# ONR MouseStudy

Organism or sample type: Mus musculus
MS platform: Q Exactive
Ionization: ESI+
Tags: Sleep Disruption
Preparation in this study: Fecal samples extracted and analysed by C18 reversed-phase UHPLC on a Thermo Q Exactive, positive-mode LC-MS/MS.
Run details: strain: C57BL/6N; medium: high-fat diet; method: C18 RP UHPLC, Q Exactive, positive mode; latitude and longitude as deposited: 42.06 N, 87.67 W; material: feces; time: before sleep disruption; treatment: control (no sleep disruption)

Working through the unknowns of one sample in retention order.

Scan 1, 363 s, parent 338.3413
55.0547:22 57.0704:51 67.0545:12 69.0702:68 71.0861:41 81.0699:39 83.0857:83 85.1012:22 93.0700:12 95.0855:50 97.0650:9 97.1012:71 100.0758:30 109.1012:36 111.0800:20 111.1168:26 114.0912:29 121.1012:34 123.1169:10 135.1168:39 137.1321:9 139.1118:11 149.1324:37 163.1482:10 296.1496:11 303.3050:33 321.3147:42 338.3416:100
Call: Likely formula C22H43NO ([M+H]+, ion C22H44NO+). Likely class: Fatty Acyls.
Fragment ions: 55.0547 C4H7+ | 57.0704 C4H9+ | 67.0545 C5H7+ | 69.0702 C5H9+ | 71.0861 C5H11+ | 81.0699 C6H9+ | 83.0857 C6H11+ | 85.1012 C6H13+ | 93.0700 C7H9+ | 95.0855 C7H11+ | 97.0650 C6H9O+ | 97.1012 C7H13+ | 100.0758 C5H10NO+ | 109.1012 C8H13+ | 111.0800 C7H11O+ | 111.1168 C8H15+ | 114.0912 C6H12NO+ | 121.1012 C9H13+ | 123.1169 C9H15+ | 135.1168 C10H15+ | 137.1321 C10H17+ | 139.1118 C9H15O+ loss of C13H29N | 149.1324 C11H17+ loss of C11H27NO | 163.1482 C12H19+ loss of C10H25NO | 303.3050 C22H39+ loss of H2O + NH3 | 321.3147 C22H41O+ loss of NH3 | 338.3416 C22H44NO+ precursor

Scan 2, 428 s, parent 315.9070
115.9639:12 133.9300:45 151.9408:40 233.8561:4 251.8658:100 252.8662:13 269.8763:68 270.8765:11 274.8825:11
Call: Reads as inorganic or metal-containing ion.

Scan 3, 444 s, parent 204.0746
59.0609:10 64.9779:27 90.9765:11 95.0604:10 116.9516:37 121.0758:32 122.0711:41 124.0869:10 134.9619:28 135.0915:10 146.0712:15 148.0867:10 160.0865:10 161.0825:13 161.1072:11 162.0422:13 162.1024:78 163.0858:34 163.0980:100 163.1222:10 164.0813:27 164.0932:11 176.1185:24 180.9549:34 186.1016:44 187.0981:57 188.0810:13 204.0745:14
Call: Fragments with one fitting formula: 121.0758 C7H9N2+, 95.0604 C5H7N2+, 59.0609 C2H7N2+.

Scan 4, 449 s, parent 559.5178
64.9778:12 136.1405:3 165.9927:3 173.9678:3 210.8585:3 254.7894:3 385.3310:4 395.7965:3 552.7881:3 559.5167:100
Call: Tentative composition C34H68N2NaO2+. Another ion of the same compound would help confirm this.

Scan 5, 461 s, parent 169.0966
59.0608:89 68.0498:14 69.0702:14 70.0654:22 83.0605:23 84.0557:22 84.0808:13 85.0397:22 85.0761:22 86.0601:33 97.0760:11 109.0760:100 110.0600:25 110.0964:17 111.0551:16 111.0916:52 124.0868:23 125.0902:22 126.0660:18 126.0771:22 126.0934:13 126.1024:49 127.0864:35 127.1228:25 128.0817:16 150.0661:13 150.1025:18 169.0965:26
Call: Tentative composition C8H13N2O2+.
Fragment ions: 59.0608 C2H7N2+ loss of C6H6O2 | 68.0498 C4H6N+ loss of C4H7NO2 | 69.0702 C5H9+ loss of C3H4N2O2 | 70.0654 C4H8N+ loss of C4H5NO2 | 83.0605 C4H7N2+ loss of C4H6O2 | 84.0808 C5H10N+ loss of C3H3NO2 | 85.0397 C3H5N2O+ loss of C5H8O | 85.0761 C4H9N2+ loss of C4H4O2 | 86.0601 C4H8NO+ loss of C4H5NO | 97.0760 C5H9N2+ loss of C3H4O2 | 109.0760 C6H9N2+ loss of C2H4O2 | 110.0600 C6H8NO+ loss of C2H5NO | 110.0964 C7H12N+ loss of CHNO2 | 111.0551 C5H7N2O+ loss of C3H6O | 111.0916 C6H11N2+ loss of C2H2O2 | 127.0864 C6H11N2O+ loss of C2H2O | 169.0965 C8H13N2O2+ precursor

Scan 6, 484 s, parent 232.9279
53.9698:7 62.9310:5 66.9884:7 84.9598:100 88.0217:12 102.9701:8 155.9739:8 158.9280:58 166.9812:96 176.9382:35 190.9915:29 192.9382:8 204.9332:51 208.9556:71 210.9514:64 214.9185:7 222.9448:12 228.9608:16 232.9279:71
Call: Reads as inorganic or metal-containing ion.
